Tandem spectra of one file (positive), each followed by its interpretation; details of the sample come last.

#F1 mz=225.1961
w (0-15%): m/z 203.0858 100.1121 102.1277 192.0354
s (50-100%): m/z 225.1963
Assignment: Tentative composition C13H25N2O+. Retention time: 1784 s. Collision energy 21.

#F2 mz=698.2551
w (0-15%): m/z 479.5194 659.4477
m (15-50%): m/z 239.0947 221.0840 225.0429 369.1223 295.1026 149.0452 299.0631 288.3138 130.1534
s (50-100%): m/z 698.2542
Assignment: Reads as siloxane background ion. A better scan would help confirm this. Retention time: 1784 s. Collision energy 21.

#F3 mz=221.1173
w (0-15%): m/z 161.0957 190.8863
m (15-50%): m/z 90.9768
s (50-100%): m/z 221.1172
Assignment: Precursor loses C2H4O2 to 161.0957. Tentative composition C13H17O3+. Possibly formed in the source. Retention time: 1784 s. Collision energy 21.

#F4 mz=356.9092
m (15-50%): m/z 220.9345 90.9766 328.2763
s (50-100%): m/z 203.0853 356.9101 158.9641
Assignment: Reads as inorganic or metal-containing ion. Retention time: 1784 s. Collision energy 21.

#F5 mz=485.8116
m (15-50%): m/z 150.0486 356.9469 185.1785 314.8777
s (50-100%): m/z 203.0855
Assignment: Reads as inorganic or metal-containing ion. A better scan would help confirm this. Retention time: 1784 s. Collision energy 21.

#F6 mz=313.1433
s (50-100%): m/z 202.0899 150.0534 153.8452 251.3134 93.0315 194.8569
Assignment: Tentative composition C19H21O4+. A better scan would help confirm this. Some main peaks are unassigned, so the spectrum may be mixed. Retention time: 1784 s. Collision energy 21.

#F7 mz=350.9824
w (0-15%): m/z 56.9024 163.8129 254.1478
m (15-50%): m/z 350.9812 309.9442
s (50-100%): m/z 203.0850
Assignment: Reads as inorganic or metal-containing ion. A better scan would help confirm this. Retention time: 1784 s. Collision energy 21.

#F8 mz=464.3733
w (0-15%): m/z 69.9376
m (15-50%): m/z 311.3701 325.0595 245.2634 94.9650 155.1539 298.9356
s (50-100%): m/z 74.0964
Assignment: Tentative composition C28H50NO4+. Retention time: 1785 s. Collision energy 21.

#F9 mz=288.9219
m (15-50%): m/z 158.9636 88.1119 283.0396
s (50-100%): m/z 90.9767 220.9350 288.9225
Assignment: Reads as inorganic or metal-containing ion. Retention time: 1785 s. Collision energy 21.

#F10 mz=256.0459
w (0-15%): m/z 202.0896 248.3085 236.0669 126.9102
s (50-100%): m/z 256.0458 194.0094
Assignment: Tentative formulas, best first: C11H14NO2S2+, score 0.19. The spectrum may be mixed. Retention time: 1786 s. Collision energy 21.

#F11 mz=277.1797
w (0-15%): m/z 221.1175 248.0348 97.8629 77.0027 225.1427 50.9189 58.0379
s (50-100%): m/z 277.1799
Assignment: Precursor loses C4H8 to 221.1175. Tentative composition C17H25O3+. A better scan would help confirm this. Retention time: 1786 s. Collision energy 21.

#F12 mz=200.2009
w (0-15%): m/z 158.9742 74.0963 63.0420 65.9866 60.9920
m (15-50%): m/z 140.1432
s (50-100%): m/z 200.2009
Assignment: C12H26NO+; most likely C12H25NO as [M+H]+. No structure assigned. Retention time: 1786 s. Collision energy 21.

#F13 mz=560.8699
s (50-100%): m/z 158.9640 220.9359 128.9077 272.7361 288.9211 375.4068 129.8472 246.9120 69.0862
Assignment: Reads as inorganic or metal-containing ion. Retention time: 1786 s. Collision energy 21.

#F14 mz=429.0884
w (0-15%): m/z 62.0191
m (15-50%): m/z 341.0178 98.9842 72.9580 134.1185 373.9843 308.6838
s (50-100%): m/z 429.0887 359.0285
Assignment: Reads as siloxane background ion. A better scan would help confirm this. The spectrum may be mixed. Retention time: 1786 s. Collision energy 21.

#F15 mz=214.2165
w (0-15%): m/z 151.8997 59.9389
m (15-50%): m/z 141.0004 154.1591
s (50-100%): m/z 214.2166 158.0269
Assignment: Tentative composition C13H28NO+. The spectrum may be mixed. Retention time: 1786 s. Collision energy 21.

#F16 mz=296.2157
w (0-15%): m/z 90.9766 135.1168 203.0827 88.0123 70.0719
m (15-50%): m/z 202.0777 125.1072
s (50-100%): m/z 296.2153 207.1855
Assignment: Not annotated. Retention time: 1788 s. Collision energy 21.

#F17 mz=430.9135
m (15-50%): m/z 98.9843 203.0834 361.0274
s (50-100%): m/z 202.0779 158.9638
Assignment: Reads as inorganic or metal-containing ion. A better scan would help confirm this. The spectrum may be mixed. Retention time: 1788 s. Collision energy 21.

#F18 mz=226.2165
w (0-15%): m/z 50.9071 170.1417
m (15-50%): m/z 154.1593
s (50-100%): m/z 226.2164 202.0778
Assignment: Tentative composition C14H28NO+. A better scan would help confirm this. Retention time: 1788 s. Collision energy 21.

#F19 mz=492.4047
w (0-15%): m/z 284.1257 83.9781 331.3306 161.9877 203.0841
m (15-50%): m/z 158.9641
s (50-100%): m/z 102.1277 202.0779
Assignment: [M+H]+ of C30H53NO4; a weak lead is CCCCCCNC(=O)CCC(C)C1CCC2C3C(O)CC4CC(O)CCC4(C)C3CC(O)C12C or something close to it. A better scan would help confirm this. Retention time: 1789 s. Collision energy 21.
Chance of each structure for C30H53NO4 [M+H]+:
- CCCCCCNC(=O)CCC(C)C1CCC2C3C(O)CC4CC(O)CCC4(C)C3CC(O)C12C 0.36
- CCCCCCNC(=O)CCC(C)C1CCC2C3C(O)C(O)C4CC(O)CCC4(C)C3CCC12C (in silico) 0.05
- not listed 0.59

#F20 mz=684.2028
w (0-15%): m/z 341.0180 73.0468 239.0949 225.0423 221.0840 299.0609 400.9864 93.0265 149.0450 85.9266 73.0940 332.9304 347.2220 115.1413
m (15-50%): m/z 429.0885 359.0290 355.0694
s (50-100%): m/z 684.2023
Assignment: Reads as siloxane background ion. Retention time: 1790 s. Collision energy 21.

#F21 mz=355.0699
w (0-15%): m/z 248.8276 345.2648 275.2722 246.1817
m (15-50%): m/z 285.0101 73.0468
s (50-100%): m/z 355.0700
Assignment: Reads as siloxane background ion. A better scan would help confirm this. Retention time: 1790 s. Collision energy 21.

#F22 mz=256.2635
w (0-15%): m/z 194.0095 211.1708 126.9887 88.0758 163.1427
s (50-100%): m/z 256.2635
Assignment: Tentative composition C16H34NO+. Retention time: 1792 s. Collision energy 21.

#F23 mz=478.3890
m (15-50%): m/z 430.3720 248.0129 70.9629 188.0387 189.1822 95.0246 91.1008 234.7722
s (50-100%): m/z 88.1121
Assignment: Tentative composition C29H52NO4+. Retention time: 1792 s. Collision energy 21.

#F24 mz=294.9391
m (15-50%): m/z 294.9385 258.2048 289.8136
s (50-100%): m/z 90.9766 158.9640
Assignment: Reads as inorganic or metal-containing ion. Retention time: 1792 s. Collision energy 21.

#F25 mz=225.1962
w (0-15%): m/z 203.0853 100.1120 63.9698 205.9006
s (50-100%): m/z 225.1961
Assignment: Tentative composition C13H25N2O+. Retention time: 1793 s. Collision energy 21.

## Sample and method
Organism or sample type: Homo sapiens; human cytomegalovirus
MS platform: Thermo Orbitrap Exploris 240
Run details: material: cultured primary fibroblast cells; treatment: HCMV infection with phosphonoacetic acid; time: 72 hours post infection; strain: primary human foreskin fibroblasts (HFF); method: positive mode, reversed phase C18; dose: 100 ug/mL
Project: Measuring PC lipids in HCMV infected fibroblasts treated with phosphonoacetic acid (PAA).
